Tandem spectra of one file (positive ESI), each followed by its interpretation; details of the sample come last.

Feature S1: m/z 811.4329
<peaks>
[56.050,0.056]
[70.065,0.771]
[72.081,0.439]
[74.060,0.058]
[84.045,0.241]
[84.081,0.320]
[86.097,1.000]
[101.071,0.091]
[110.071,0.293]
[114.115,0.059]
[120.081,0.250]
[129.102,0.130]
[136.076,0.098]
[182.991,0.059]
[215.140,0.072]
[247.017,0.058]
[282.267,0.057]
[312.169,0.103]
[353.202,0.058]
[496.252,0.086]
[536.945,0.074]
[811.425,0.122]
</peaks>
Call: Ion C38H60N8NaO10+, likely [M+Na]+ of C38H60N8O10; structure open. Likely class: Polypeptides. Another ion of the same compound would help confirm this. (p = 0.90). It comes off at 206 s.
Annotated peaks: 811.425: C38H60N8NaO10+ (precursor); 312.169: C16H23N3NaO2+; 215.140: C13H20NaO+; 136.076: C8H10NO+; 120.081: C8H10N+; 110.071: C5H8N3+; 101.071: C4H9N2O+; 86.097: C5H12N+; 84.081: C5H10N+; 84.045: C4H6NO+; 74.060: C3H8NO+; 72.081: C4H10N+; 70.065: C4H8N+; 56.050: C3H6N+

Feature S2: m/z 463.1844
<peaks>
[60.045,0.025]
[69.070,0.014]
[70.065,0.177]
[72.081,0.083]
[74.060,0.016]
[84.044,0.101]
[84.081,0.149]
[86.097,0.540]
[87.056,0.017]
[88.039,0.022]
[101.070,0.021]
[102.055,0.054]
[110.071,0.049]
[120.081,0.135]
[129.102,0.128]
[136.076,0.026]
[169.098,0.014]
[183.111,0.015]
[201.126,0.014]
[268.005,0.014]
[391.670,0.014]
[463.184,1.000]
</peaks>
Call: [M+Na]+ of C24H28N2O6; best candidate, uncertain: Diferuloyl putrescine, COc1cc(C=CC(=O)NCCCCNC(=O)C=Cc2ccc(O)c(OC)c2)ccc1O. Likely class: Cinnamic acids and derivatives. (p = 0.65). It comes off at 207 s.
Annotated peaks: 463.184: C24H28N2NaO6+ (precursor); 136.076: C8H10NO+; 120.081: C8H10N+; 102.055: C4H8NO2+; 88.039: C3H6NO2+; 86.097: C5H12N+; 84.081: C5H10N+; 84.044: C4H6NO+; 72.081: C4H10N+; 70.065: C4H8N+; 60.045: C2H6NO+
Structure candidates for C24H28N2O6 [M+Na]+, most likely first: Diferuloyl putrescine, COc1cc(C=CC(=O)NCCCCNC(=O)C=Cc2ccc(O)c(OC)c2)ccc1O (65%); COc1ccc(C=CC(=O)NCCCCNC(=O)C=Cc2ccc(OC)c(O)c2)cc1O (5%); other (30%)

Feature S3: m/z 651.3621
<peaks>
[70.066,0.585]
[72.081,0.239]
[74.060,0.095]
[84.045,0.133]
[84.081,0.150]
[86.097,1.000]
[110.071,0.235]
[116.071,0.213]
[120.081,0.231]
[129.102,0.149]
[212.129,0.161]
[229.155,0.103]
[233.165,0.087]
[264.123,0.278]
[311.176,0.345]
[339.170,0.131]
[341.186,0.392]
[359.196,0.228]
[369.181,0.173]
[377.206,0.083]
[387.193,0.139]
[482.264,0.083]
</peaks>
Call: Tentative composition C32H51N4O10+. (p = 0.64). It comes off at 208 s.
Annotated peaks: 387.193: C21H27N2O5+; 377.206: C20H29N2O5+; 369.181: C21H25N2O4+; 359.196: C20H27N2O4+; 341.186: C20H25N2O3+; 339.170: C20H23N2O3+; 311.176: C19H23N2O2+; 264.123: C14H18NO4+; 233.165: C14H21N2O+; 229.155: C11H21N2O3+; 212.129: C11H18NO3+; 120.081: C8H10N+; 116.071: C5H10NO2+; 110.071: C5H8N3+; 86.097: C5H12N+; 84.081: C5H10N+; 84.045: C4H6NO+; 74.060: C3H8NO+; 72.081: C4H10N+; 70.066: C4H8N+

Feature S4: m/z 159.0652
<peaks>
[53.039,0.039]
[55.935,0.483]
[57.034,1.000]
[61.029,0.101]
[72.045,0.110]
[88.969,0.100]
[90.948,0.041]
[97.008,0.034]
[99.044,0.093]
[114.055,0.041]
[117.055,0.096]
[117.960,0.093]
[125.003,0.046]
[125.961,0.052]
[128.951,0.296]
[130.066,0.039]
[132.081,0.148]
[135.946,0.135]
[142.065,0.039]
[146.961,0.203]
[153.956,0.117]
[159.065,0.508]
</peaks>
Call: Tentative composition C7H11O4+. It comes off at 209 s.

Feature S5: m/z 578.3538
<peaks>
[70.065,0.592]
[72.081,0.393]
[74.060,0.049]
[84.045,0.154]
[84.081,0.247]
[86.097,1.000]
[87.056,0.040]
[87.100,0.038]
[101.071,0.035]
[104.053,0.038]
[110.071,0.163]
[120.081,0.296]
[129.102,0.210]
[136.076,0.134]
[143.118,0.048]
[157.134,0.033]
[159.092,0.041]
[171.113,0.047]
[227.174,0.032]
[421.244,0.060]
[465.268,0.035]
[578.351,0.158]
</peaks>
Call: Ion C27H49N5NaO7+, likely [M+Na]+ of C27H49N5O7; structure open. Likely class: Polypeptides. Another ion of the same compound would help confirm this. (p = 0.89). It comes off at 209 s.
Annotated peaks: 578.351: C27H49N5NaO7+ (precursor); 421.244: C21H33N4O5+; 171.113: C8H15N2O2+; 159.092: C10H11N2+; 143.118: C7H15N2O+; 136.076: C8H10NO+; 120.081: C8H10N+; 110.071: C5H8N3+; 86.097: C5H12N+; 84.081: C5H10N+; 84.045: C4H6NO+; 74.060: C3H8NO+; 72.081: C4H10N+; 70.065: C4H8N+

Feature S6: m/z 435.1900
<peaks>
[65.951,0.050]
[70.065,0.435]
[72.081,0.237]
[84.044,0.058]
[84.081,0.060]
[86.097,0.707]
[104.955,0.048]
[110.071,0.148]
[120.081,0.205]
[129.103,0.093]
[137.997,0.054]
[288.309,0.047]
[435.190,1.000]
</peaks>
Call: Ion C23H28N2NaO5+, likely [M+Na]+ of C23H28N2O5; structure open. Another ion of the same compound would help confirm this. (p = 0.75). It comes off at 209 s.
Annotated peaks: 435.190: C23H28N2NaO5+ (precursor); 120.081: C8H10N+; 86.097: C5H12N+; 84.081: C5H10N+; 84.044: C4H6NO+; 72.081: C4H10N+; 70.065: C4H8N+

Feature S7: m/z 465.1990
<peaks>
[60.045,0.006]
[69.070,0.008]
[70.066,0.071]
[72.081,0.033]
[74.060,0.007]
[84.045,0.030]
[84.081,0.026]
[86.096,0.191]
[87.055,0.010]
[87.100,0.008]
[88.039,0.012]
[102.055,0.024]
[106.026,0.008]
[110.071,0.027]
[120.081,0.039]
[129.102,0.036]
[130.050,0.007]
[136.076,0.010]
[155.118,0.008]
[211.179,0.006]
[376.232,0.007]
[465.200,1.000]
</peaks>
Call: Ion C24H30N2NaO6+, likely [M+Na]+ of C24H30N2O6; structure open. Likely class: Cinnamic acids and derivatives. Another ion of the same compound would help confirm this. (p = 0.86). It comes off at 211 s.
Annotated peaks: 465.200: C24H30N2NaO6+ (precursor); 155.118: C8H15N2O+; 136.076: C8H10NO+; 120.081: C8H10N+; 106.026: C4H5NNaO+; 102.055: C4H8NO2+; 88.039: C3H6NO2+; 87.055: C3H7N2O+; 86.096: C5H12N+; 84.081: C5H10N+; 84.045: C4H6NO+; 72.081: C4H10N+; 70.066: C4H8N+

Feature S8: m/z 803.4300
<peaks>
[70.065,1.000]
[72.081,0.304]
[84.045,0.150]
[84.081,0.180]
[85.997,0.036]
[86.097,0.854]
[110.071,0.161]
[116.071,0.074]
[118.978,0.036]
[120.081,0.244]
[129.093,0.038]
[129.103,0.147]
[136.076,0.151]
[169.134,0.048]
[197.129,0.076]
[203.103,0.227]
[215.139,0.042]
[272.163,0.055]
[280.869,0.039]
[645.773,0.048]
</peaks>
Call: Low-mass fragments fit 136.076 C8H10NO+, 120.081 C8H10N+, 116.071 C5H10NO2+, 110.071 C5H8N3+, 86.097 C5H12N+, 84.081 C5H10N+, 84.045 C4H6NO+, 72.081 C4H10N+, 70.065 C4H8N+. Possible markers: 136.076 (tyrosine immonium), 120.081 (phenylalanine immonium), 110.071 (histidine immonium). It comes off at 212 s.

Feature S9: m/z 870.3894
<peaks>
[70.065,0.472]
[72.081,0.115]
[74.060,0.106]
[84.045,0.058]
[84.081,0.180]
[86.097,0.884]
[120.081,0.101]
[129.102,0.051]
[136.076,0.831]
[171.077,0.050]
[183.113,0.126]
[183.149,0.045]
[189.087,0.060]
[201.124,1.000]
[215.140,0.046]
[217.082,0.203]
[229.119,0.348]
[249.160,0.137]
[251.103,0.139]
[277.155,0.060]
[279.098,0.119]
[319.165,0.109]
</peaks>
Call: Tentative composition C38H60N7O14S+. (p = 0.65). It comes off at 213 s.
Annotated peaks: 319.165: C17H23N2O4+; 277.155: C15H21N2O3+; 249.160: C14H21N2O2+; 217.082: C8H13N2O5+; 215.140: C10H19N2O3+; 201.124: C9H17N2O3+; 189.087: C7H13N2O4+; 183.149: C10H19N2O+; 183.113: C9H15N2O2+; 171.077: C7H11N2O3+; 136.076: C8H10NO+; 120.081: C8H10N+; 86.097: C5H12N+; 84.081: C5H10N+; 84.045: C4H6NO+; 74.060: C3H8NO+; 72.081: C4H10N+; 70.065: C4H8N+

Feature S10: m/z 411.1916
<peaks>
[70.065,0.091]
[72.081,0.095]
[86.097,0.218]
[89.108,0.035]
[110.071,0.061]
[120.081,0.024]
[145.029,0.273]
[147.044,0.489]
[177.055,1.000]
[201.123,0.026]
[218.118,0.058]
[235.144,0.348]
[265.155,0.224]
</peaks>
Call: Likely COc1cc(C=CC(=O)NCCCCNC(=O)C=Cc2ccc(O)cc2)ccc1O (C23H26N2O5, [M+H]+). (p = 0.71). It comes off at 213 s.
Annotated peaks: 265.155: C14H21N2O3+; 235.144: C13H19N2O2+ from *NCCCCNC(=O)C=Cc1ccc(O)cc1; 218.118: C13H16NO2+ from *CCCCNC(=O)C=Cc1ccc(O)cc1; 177.055: C10H9O3+ feruloyl acylium; 147.044: C9H7O2+ coumaroyl acylium; 145.029: C9H5O2+; 86.097: C5H12N+; 72.081: C4H10N+; 70.065: C4H8N+
Structure candidates for C23H26N2O5 [M+H]+, most likely first: COc1cc(C=CC(=O)NCCCCNC(=O)C=Cc2ccc(O)cc2)ccc1O (71%); Coumaroyl feruloylputrescine, COc1cc(C=CC(=O)N(CCCCN)C(=O)C=Cc2ccc(O)cc2)ccc1O (4%); other (25%)

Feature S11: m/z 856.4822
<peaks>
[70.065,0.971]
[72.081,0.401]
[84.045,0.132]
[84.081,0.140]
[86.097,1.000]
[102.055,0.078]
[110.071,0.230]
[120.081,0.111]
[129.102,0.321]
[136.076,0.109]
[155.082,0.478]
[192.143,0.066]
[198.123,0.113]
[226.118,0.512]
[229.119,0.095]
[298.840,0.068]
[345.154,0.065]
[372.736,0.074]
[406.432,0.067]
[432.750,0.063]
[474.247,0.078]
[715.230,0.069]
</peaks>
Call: Low-mass fragments fit 155.082 C7H11N2O2+, 136.076 C8H10NO+, 120.081 C8H10N+, 110.071 C5H8N3+, 102.055 C4H8NO2+, 86.097 C5H12N+, 84.081 C5H10N+, 84.045 C4H6NO+, 72.081 C4H10N+, 70.065 C4H8N+. Possible markers: 110.071 (histidine immonium), 86.097 (leucine or isoleucine immonium), 70.065 (proline immonium). It comes off at 215 s.

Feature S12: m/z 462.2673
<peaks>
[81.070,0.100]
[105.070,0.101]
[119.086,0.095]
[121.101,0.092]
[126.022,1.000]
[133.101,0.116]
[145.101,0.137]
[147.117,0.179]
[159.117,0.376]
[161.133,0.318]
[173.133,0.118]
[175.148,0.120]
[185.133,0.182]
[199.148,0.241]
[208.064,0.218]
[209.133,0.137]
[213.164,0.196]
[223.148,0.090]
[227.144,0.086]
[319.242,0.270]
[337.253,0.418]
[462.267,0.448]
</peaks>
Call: Tentative composition C26H40NO4S+. (p = 0.64). It comes off at 218 s.
Annotated peaks: 462.267: C26H40NO4S+ (precursor); 337.253: C24H33O+; 319.242: C24H31+; 227.144: C16H19O+; 223.148: C17H19+; 213.164: C16H21+; 209.133: C16H17+; 208.064: C7H14NO4S+; 199.148: C15H19+; 185.133: C14H17+; 175.148: C13H19+; 173.133: C13H17+; 161.133: C12H17+; 159.117: C12H15+; 147.117: C11H15+; 145.101: C11H13+; 133.101: C10H13+; 126.022: C2H8NO3S+; 121.101: C9H13+; 119.086: C9H11+; 105.070: C8H9+; 81.070: C6H9+

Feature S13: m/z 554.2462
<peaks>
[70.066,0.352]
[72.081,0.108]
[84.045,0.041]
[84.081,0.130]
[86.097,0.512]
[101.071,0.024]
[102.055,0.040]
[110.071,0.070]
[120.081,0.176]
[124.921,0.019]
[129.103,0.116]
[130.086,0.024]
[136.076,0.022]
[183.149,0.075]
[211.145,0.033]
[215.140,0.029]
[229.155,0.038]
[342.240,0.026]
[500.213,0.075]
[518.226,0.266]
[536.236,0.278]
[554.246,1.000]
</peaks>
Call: Precursor loses H2O to 536.236, 2 H2O to 518.226. Low-mass fragments fit 120.081 C8H10N+, 110.071 C5H8N3+, 102.055 C4H8NO2+, 86.097 C5H12N+, 84.081 C5H10N+, 84.045 C4H6NO+, 72.081 C4H10N+, 70.066 C4H8N+. Possible markers: 120.081 (phenylalanine immonium), 86.097 (leucine or isoleucine immonium), 84.081 (lysine or pipecolate immonium). Candidate ion formulas, none certain: C27H37N3NaO8+ (100% of fragment height). It comes off at 219 s.

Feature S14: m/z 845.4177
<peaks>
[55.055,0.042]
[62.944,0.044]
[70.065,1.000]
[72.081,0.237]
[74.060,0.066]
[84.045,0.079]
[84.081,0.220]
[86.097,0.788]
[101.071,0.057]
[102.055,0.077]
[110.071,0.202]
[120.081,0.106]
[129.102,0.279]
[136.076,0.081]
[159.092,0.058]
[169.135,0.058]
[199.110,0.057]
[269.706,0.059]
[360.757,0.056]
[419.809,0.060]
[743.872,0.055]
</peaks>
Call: Ion C41H58N8NaO10+, likely [M+Na]+ of C41H58N8O10; structure open. Another ion of the same compound would help confirm this. (p = 0.73). It comes off at 220 s.
Annotated peaks: 199.110: C12H16NaO+; 159.092: C10H11N2+; 136.076: C8H10NO+; 120.081: C8H10N+; 110.071: C5H8N3+; 102.055: C4H8NO2+; 101.071: C4H9N2O+; 86.097: C5H12N+; 84.081: C5H10N+; 84.045: C4H6NO+; 74.060: C3H8NO+; 72.081: C4H10N+; 70.065: C4H8N+; 55.055: C4H7+

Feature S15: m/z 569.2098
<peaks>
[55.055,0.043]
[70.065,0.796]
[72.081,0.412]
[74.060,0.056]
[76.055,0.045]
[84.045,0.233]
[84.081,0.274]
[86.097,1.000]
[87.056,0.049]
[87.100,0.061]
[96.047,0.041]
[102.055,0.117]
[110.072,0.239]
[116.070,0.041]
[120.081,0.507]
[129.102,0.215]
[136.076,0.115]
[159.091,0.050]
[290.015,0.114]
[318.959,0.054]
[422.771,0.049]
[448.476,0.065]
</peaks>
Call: Low-mass fragments fit 136.076 C8H10NO+, 120.081 C8H10N+, 110.072 C5H8N3+, 102.055 C4H8NO2+, 86.097 C5H12N+, 84.081 C5H10N+, 84.045 C4H6NO+, 74.060 C3H8NO+, 72.081 C4H10N+, 70.065 C4H8N+. Possible markers: 120.081 (phenylalanine immonium), 110.072 (histidine immonium), 86.097 (leucine or isoleucine immonium). It comes off at 220 s.

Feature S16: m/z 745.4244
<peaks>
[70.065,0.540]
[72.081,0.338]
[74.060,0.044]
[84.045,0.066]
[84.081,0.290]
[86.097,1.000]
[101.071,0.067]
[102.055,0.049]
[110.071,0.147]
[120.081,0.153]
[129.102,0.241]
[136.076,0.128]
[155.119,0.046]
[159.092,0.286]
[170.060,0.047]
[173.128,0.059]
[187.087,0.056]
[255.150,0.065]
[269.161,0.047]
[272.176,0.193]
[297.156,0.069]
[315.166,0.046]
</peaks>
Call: Tentative composition C36H57N8O9+. (p = 0.53). It comes off at 221 s.
Annotated peaks: 272.176: C16H22N3O+; 269.161: C12H21N4O3+; 255.150: C16H19N2O+; 187.087: C11H11N2O+; 173.128: C8H17N2O2+; 170.060: C11H8NO+; 159.092: C10H11N2+; 155.119: C8H15N2O+; 136.076: C8H10NO+; 120.081: C8H10N+; 110.071: C5H8N3+; 102.055: C4H8NO2+; 101.071: C4H9N2O+; 86.097: C5H12N+; 84.081: C5H10N+; 84.045: C4H6NO+; 74.060: C3H8NO+; 72.081: C4H10N+; 70.065: C4H8N+

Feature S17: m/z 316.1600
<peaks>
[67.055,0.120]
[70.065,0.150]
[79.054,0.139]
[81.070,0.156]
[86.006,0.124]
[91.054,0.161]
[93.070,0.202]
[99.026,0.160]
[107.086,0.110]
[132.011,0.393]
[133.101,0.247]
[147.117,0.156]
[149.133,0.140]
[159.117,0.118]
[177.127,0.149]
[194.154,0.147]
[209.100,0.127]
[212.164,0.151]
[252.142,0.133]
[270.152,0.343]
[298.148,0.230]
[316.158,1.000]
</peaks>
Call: Tentative composition C15H26NO4S+. (p = 0.79). It comes off at 221 s.
Annotated peaks: 316.158: C15H26NO4S+ (precursor); 298.148: C15H24NO3S+; 270.152: C14H24NO2S+; 252.142: C14H22NOS+; 212.164: C12H22NO2+; 209.100: C12H17OS+; 194.154: C12H20NO+; 177.127: C12H17O+; 159.117: C12H15+; 149.133: C11H17+; 147.117: C11H15+; 133.101: C10H13+; 132.011: C4H6NO2S+; 107.086: C8H11+; 99.026: C5H7S+; 93.070: C7H9+; 91.054: C7H7+; 86.006: C3H4NS+; 81.070: C6H9+; 79.054: C6H7+; 70.065: C4H8N+; 67.055: C5H7+

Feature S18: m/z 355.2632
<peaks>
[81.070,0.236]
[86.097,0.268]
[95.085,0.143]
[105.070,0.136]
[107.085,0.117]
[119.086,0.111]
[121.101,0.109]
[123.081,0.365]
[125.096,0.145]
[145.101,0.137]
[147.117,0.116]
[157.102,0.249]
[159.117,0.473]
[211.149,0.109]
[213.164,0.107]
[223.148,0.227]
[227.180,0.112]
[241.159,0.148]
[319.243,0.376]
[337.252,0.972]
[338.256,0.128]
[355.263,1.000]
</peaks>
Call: Precursor loses H2O to 337.252, 2 H2O to 319.243. Low-mass fragments fit 159.117 C12H15+, 157.102 C12H13+, 147.117 C11H15+, 145.101 C11H13+, 125.096 C8H13O+, 123.081 C8H11O+, 121.101 C9H13+, 119.086 C9H11+, 107.085 C8H11+, 105.070 C8H9+, 95.085 C7H11+, 86.097 C5H12N+, 81.070 C6H9+. Possible markers: 86.097 (leucine or isoleucine immonium). It comes off at 222 s.

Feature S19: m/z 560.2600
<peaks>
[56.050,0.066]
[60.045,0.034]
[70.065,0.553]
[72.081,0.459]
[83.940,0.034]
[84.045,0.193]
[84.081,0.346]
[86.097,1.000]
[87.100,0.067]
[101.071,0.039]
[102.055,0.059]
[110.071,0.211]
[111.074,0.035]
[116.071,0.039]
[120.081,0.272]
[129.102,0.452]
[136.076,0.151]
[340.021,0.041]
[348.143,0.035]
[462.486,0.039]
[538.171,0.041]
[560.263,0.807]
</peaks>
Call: Low-mass fragments fit 136.076 C8H10NO+, 120.081 C8H10N+, 110.071 C5H8N3+, 102.055 C4H8NO2+, 86.097 C5H12N+, 84.081 C5H10N+, 84.045 C4H6NO+, 72.081 C4H10N+, 70.065 C4H8N+, 56.050 C3H6N+. Possible markers: 136.076 (tyrosine immonium), 120.081 (phenylalanine immonium), 110.071 (histidine immonium). Candidate ion formulas, none certain: C28H38N3O9+ (84% of fragment height). It comes off at 222 s.

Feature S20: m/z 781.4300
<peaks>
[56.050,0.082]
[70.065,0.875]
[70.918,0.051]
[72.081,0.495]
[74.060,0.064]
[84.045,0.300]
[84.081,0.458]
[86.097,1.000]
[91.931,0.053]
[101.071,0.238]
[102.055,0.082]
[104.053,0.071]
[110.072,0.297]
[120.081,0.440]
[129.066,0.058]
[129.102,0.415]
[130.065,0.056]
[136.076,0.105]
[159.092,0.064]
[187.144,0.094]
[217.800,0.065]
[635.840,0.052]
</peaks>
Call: Low-mass fragments fit 159.092 C10H11N2+, 136.076 C8H10NO+, 130.065 C9H8N+, 129.066 C5H9N2O2+, 120.081 C8H10N+, 110.072 C5H8N3+, 102.055 C4H8NO2+, 101.071 C4H9N2O+, 86.097 C5H12N+, 84.081 C5H10N+, 84.045 C4H6NO+, 74.060 C3H8NO+, 72.081 C4H10N+, 70.065 C4H8N+, 56.050 C3H6N+. Possible markers: 120.081 (phenylalanine immonium), 110.072 (histidine immonium), 86.097 (leucine or isoleucine immonium). It comes off at 222 s.

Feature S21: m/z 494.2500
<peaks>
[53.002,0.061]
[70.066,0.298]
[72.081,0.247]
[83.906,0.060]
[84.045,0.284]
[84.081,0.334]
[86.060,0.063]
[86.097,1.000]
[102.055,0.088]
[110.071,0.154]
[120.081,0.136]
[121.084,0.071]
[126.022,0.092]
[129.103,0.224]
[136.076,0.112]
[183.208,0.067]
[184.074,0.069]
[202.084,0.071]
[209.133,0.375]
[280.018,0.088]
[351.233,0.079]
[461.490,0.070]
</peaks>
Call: Low-mass fragments fit 136.076 C8H10NO+, 120.081 C8H10N+, 110.071 C5H8N3+, 102.055 C4H8NO2+, 86.097 C5H12N+, 86.060 C4H8NO+, 84.081 C5H10N+, 84.045 C4H6NO+, 72.081 C4H10N+, 70.066 C4H8N+. Possible markers: 110.071 (histidine immonium), 84.081 (lysine or pipecolate immonium), 84.045 (glutamate or glutamine fragment). It comes off at 223 s.

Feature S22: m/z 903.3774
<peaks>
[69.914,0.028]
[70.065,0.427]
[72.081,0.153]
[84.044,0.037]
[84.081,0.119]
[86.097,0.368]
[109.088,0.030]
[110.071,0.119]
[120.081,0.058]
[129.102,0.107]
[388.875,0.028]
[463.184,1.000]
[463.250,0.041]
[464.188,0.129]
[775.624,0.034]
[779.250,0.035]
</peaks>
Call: Low-mass fragments fit 120.081 C8H10N+, 110.071 C5H8N3+, 86.097 C5H12N+, 84.081 C5H10N+, 72.081 C4H10N+, 70.065 C4H8N+. Possible markers: 86.097 (leucine or isoleucine immonium), 70.065 (proline immonium). It comes off at 223 s.

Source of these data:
Organism or sample type: Mus musculus
Instrument: Q Exactive
This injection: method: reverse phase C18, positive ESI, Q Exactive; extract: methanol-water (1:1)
Dataset: ABX 3D Mouse Plates 1-16
